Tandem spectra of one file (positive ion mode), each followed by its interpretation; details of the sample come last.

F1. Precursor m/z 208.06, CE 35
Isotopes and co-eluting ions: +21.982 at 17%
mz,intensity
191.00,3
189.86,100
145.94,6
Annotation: Best ion formula, uncertain: C10H10NO4+. The call may need more than this one scan. tR 2041 s.

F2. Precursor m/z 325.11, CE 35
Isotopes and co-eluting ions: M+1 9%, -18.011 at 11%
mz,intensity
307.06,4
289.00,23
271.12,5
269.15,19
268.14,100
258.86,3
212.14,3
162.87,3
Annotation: Best ion formula, uncertain: C12H21O10+. The call may need more than this one scan. tR 2056 s.

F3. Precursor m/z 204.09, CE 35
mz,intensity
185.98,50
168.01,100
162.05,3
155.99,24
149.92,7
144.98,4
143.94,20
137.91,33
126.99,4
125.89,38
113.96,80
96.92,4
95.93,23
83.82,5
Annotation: Best ion formula, uncertain: C8H14NO5+. The call may need more than this one scan. tR 2057 s.

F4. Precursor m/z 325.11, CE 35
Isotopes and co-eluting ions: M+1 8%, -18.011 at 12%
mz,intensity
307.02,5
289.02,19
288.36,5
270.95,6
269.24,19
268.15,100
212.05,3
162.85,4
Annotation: Best ion formula, uncertain: C12H21O10+. The call may need more than this one scan. tR 2066 s.

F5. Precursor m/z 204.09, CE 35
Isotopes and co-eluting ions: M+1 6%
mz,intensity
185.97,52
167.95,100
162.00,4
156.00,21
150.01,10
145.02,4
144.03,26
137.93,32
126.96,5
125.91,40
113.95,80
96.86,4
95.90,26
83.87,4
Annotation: Best ion formula, uncertain: C8H14NO5+. The call may need more than this one scan. tR 2071 s.

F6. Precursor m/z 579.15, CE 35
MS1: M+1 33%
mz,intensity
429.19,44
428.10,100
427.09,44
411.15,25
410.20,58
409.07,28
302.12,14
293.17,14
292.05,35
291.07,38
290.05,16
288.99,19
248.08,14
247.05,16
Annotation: Best ion formula, uncertain: C30H27O12+. The call may need more than this one scan. tR 2082 s.
Chance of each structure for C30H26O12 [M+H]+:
COc1cc(O)c(C(=O)O)c(-c2c(C)cc(O)c(O)c2-c2c(O)c(O)cc(C)c2-c2cc(OC)cc(O)c2C(=O)O)c1 (8%)
COc1cc(C=CC(=O)O)cc(C(=Cc2cc(OC)c(O)c(-c3cc(C=CC(=O)O)cc(OC)c3O)c2)C(=O)O)c1O (7%)
none of these (85%)

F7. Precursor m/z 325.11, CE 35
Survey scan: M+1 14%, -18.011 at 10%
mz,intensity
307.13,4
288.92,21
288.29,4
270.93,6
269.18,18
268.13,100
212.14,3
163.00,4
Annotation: Best ion formula, uncertain: C12H21O10+. The call may need more than this one scan. tR 2092 s.

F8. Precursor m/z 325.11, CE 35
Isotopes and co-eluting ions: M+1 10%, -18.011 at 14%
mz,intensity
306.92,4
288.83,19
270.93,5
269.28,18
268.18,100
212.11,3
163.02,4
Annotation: Best ion formula, uncertain: C12H21O10+. The call may need more than this one scan. tR 2097 s.

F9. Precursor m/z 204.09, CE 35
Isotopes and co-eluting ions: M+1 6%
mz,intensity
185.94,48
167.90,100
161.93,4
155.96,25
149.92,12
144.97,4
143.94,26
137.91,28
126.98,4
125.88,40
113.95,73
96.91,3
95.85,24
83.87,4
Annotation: Best ion formula, uncertain: C8H14NO5+. The call may need more than this one scan. tR 2097 s.

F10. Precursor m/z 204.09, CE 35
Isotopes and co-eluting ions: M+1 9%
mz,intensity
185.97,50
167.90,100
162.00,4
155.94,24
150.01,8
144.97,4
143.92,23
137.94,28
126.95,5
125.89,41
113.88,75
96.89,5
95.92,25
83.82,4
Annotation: Best ion formula, uncertain: C8H14NO5+. The call may need more than this one scan. tR 2106 s.

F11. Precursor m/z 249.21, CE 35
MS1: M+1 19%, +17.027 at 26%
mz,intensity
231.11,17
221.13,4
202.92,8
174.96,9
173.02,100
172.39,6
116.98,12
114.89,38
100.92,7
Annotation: Best ion formula, uncertain: C13H29O4+. The call may need more than this one scan. tR 2111 s.

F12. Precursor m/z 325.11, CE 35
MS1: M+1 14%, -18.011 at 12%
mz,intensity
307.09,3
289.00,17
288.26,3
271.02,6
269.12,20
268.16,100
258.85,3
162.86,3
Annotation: Best ion formula, uncertain: C12H21O10+. The call may need more than this one scan. tR 2119 s.

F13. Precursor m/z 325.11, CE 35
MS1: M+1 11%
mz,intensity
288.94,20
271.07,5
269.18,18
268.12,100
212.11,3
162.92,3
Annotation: Best ion formula, uncertain: C12H21O10+. The call may need more than this one scan. tR 2128 s.

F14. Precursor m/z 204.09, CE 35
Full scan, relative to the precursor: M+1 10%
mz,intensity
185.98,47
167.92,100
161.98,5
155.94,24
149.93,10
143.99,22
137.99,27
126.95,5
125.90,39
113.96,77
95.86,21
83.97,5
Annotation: Best ion formula, uncertain: C8H14NO5+. The call may need more than this one scan. tR 2129 s.

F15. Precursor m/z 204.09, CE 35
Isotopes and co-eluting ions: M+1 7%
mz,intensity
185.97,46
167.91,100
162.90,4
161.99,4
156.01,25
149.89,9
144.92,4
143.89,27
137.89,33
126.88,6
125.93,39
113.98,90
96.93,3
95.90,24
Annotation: Best ion formula, uncertain: C8H14NO5+. The call may need more than this one scan. tR 2133 s.

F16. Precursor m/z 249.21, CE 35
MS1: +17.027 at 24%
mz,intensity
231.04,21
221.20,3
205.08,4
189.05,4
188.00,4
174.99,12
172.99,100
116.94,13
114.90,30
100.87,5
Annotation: Best ion formula, uncertain: C13H29O4+. The call may need more than this one scan. tR 2134 s.

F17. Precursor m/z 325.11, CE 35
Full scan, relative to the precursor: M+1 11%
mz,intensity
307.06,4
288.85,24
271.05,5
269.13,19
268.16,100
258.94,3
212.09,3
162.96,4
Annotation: Best ion formula, uncertain: C12H21O10+. The call may need more than this one scan. tR 2158 s.

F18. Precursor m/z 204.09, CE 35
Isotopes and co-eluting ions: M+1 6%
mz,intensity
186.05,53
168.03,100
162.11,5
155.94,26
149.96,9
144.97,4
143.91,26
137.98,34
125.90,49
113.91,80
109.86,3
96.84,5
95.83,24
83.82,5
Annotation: Best ion formula, uncertain: C8H14NO5+. The call may need more than this one scan. tR 2158 s.

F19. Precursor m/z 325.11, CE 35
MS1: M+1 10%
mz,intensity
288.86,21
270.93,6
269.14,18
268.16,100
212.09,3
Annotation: Best ion formula, uncertain: C12H21O10+. The call may need more than this one scan. tR 2163 s.

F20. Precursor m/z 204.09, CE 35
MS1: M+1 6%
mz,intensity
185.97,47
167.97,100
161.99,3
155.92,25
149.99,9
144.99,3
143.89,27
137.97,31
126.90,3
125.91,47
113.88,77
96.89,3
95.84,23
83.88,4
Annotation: Best ion formula, uncertain: C8H14NO5+. The call may need more than this one scan. tR 2168 s.

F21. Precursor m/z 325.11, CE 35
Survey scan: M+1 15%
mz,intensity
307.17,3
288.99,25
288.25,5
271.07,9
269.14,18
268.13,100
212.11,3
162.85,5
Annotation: Best ion formula, uncertain: C12H21O10+. The call may need more than this one scan. tR 2191 s.

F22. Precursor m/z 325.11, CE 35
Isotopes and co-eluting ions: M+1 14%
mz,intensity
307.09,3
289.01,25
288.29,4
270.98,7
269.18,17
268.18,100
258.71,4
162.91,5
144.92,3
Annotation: Best ion formula, uncertain: C12H21O10+. The call may need more than this one scan. tR 2196 s.

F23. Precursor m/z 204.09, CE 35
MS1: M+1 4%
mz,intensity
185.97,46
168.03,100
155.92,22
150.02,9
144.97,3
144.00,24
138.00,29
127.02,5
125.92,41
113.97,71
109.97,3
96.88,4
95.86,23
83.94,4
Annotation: Best ion formula, uncertain: C8H14NO5+. The call may need more than this one scan. tR 2196 s.

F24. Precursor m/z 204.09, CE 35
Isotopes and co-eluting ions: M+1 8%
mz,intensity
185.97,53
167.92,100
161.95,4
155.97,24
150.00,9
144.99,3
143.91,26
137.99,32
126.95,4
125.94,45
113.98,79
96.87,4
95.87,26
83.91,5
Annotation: Best ion formula, uncertain: C8H14NO5+. The call may need more than this one scan. tR 2205 s.

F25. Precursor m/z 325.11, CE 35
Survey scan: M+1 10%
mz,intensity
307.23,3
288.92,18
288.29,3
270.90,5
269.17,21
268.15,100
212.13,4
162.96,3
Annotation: Best ion formula, uncertain: C12H21O10+. The call may need more than this one scan. tR 2217 s.

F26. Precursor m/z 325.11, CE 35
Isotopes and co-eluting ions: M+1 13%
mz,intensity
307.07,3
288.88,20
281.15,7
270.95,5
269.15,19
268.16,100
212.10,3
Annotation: Best ion formula, uncertain: C12H21O10+. The call may need more than this one scan. tR 2225 s.

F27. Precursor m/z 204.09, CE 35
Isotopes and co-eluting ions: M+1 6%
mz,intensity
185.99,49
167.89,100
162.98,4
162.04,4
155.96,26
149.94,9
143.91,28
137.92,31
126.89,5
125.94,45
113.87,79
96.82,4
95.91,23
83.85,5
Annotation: Best ion formula, uncertain: C8H14NO5+. The call may need more than this one scan. tR 2230 s.

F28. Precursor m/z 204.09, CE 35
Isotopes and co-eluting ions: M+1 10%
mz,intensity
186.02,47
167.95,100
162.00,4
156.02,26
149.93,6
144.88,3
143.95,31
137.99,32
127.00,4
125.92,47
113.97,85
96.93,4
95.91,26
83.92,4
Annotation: Best ion formula, uncertain: C8H14NO5+. The call may need more than this one scan. tR 2233 s.

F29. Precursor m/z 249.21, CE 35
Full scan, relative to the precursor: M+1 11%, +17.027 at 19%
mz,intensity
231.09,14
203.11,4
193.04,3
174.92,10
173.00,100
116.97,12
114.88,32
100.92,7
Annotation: Best ion formula, uncertain: C13H29O4+. The call may need more than this one scan. tR 2234 s.

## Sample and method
The study covers: Daucus carota, Capsicum annuum, Malus pumila, Brassica oleracea var. italica
Acquired on: LTQ-FT (Thermo Fisher Scientific)
Run details: isolate: KDRI2022_SE62_KP007; tissue: flesh of fruit; organism: Vitis sp.
Title: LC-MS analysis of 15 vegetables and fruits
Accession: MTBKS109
